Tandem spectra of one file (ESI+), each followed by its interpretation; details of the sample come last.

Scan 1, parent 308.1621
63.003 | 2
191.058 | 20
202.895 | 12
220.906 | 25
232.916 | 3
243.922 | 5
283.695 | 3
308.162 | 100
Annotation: Composition C18H23NNaO2+; not identified further. Another ion of the same compound would help confirm this. Retention 3.8 min.

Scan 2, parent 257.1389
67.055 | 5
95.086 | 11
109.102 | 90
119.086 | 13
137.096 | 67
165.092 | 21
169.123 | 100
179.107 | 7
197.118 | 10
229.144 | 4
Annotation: Precursor loses C6H10O5 to 95.086. Ion C13H21O5+, likely [M+H]+ of C13H20O5; structure open. Retention 3.4 min.

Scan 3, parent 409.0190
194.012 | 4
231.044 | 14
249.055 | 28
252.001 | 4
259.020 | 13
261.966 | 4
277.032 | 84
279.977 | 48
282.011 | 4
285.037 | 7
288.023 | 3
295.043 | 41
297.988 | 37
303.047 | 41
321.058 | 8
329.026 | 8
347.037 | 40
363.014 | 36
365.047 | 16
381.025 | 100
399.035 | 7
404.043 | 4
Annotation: Precursor loses CO to 381.025, CH2O2 to 363.014, C5H7NO3 to 279.977. No formula scored well. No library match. Retention 3.2 min.

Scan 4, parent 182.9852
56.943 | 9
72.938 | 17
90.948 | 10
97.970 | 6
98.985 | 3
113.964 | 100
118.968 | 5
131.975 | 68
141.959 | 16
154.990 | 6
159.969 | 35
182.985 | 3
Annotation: Likely inorganic or metal-containing ion. Retention 3.5 min.

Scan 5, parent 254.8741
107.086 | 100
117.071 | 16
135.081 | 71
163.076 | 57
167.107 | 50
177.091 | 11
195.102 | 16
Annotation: No formula scored well. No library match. Retention 3.3 min.

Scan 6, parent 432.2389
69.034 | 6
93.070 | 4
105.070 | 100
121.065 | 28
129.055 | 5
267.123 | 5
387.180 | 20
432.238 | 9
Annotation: Best ion formula, uncertain: C24H34NO6+. Retention 3.5 min.

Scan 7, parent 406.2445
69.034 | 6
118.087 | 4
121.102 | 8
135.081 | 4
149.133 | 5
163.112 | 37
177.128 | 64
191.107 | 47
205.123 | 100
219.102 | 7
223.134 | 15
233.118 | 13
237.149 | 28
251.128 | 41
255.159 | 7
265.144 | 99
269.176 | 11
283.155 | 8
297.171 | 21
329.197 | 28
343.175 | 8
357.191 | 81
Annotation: Ion C19H36NO8+, likely [M+NH4]+ of C19H32O8; structure open. A better scan would help confirm this. Retention 3.9 min.

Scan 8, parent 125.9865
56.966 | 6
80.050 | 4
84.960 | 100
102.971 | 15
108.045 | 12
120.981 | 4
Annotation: Probably not a sample metabolite as such: calcium adduct ion, CaC3H4NO2+. Retention 3.5 min.

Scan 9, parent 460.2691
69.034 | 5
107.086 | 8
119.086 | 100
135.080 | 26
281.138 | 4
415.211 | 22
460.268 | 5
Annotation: Precursor loses C2H7N to 415.211. Fragments with one fitting formula: 135.080 C9H11O+, 119.086 C9H11+, 107.086 C8H11+. Candidate ion formulas, none certain: C26H38NO6+ 0.82. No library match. Retention 3.9 min.

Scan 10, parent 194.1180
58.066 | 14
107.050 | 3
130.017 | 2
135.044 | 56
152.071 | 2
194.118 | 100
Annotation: Precursor loses C3H9N to 135.044. [M]+ of C11H16NO2; best candidate, uncertain: (4-carboxyphenyl)methyl-trimethylazanium, C[N+](C)(C)Cc1ccc(C(=O)O)cc1. Retention 3.3 min.
Candidates for C11H16NO2 [M]+, with the chance of each: (4-carboxyphenyl)methyl-trimethylazanium, C[N+](C)(C)Cc1ccc(C(=O)O)cc1 (0.58) | (3-carboxyphenyl)methyl-trimethylazanium, C[N+](C)(C)Cc1cccc(C(=O)O)c1 (0.06) | other (0.36)

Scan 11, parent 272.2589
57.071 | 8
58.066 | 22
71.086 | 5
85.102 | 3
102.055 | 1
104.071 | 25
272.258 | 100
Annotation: Likely 2-(Dodecyldimethylammonio)acetate, CCCCCCCCCCCC[N+](C)(C)CC(=O)[O-] or a close isomer (C16H33NO2, [M+H]+). Retention 3.6 min.
Candidates for C16H33NO2 [M+H]+, with the chance of each: 2-(Dodecyldimethylammonio)acetate, CCCCCCCCCCCC[N+](C)(C)CC(=O)[O-] (0.82) | other (0.18)

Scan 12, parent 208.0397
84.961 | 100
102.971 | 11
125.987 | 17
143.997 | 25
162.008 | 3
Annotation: Probably not a sample metabolite as such: calcium adduct ion, CaC7H10N3O2+. Retention 3.5 min.

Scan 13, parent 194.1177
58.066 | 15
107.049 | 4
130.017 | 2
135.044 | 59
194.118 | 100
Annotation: Precursor loses C3H9N to 135.044. Peaks explained: 135.044 C8H7O2+, 107.049 C7H7O+, 58.066 C3H8N+. [M]+ of C11H16NO2; best candidate, uncertain: (4-carboxyphenyl)methyl-trimethylazanium, C[N+](C)(C)Cc1ccc(C(=O)O)cc1. Retention 3.7 min.
Candidates for C11H16NO2 [M]+, with the chance of each: (4-carboxyphenyl)methyl-trimethylazanium, C[N+](C)(C)Cc1ccc(C(=O)O)cc1 (0.58) | (3-carboxyphenyl)methyl-trimethylazanium, C[N+](C)(C)Cc1cccc(C(=O)O)c1 (0.06) | other (0.36)

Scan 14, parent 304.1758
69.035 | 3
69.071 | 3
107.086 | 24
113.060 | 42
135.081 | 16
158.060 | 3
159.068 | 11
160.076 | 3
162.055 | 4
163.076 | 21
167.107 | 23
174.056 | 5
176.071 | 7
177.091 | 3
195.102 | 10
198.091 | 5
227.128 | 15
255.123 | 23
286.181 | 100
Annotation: Composition C14H26NO6+; not identified further. A better scan would help confirm this. Retention 3.3 min.

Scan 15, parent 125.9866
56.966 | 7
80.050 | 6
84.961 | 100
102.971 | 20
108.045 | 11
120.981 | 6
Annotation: Probably not a sample metabolite as such: calcium adduct ion, CaC3H4NO2+. Retention 4.0 min.

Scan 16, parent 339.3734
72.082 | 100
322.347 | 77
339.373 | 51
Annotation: Precursor loses NH3 to 322.347. Main product ions: 322.347 C22H44N+, 72.082 C4H10N+. Likely N'-[(Z)-octadec-9-enyl]butane-1,4-diamine, CCCCCCCCC=CCCCCCCCCNCCCCN or a close isomer (C22H46N2, [M+H]+). Class: Organonitrogen compounds. Retention 3.8 min.
Candidates for C22H46N2 [M+H]+, with the chance of each: N'-[(Z)-octadec-9-enyl]butane-1,4-diamine, CCCCCCCCC=CCCCCCCCCNCCCCN (0.76) | other (0.24)

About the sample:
Organism: Pseudomonas aeruginosa
MS platform: Q Exactive Focus
Preparation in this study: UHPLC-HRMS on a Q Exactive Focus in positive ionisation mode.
Genotype: M1 mutant
Strain: PA14
Method: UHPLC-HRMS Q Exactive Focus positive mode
Study: PA M1 PA14 dataset workshop material
Repository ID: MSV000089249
